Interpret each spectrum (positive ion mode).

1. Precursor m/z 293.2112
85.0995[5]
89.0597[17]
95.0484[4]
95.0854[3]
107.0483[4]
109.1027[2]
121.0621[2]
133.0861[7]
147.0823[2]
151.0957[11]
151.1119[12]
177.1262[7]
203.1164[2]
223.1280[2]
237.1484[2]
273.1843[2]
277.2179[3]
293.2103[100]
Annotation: Assigned ions: 177.1262 C12H17O+, 151.1119 C10H15O+, 95.0484 C6H7O+. Ion formula probably C18H29O3+. It comes off at 247 s.

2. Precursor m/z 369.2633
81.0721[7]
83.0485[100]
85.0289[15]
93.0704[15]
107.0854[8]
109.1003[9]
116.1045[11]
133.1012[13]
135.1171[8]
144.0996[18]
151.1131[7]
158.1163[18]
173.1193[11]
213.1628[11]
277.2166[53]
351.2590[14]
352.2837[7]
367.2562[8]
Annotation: Ion formula probably C21H37O5+. It comes off at 248 s.

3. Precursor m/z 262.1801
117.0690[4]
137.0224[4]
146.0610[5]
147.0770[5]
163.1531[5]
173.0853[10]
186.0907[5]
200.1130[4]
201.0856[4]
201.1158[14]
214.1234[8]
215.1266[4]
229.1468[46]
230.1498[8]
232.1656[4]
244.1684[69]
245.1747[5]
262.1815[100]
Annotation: Fragments: 244.1684 C16H22NO+, 214.1234 C14H16NO+. Ion C16H24NO2+, likely [M+H]+ of C16H23NO2; structure open. It comes off at 247 s.

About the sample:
Source: Homo sapiens
Acquired on: maXis
Extract: 90% ethanol
Material: feces (swab extract)
Title: AMG 500 09202016
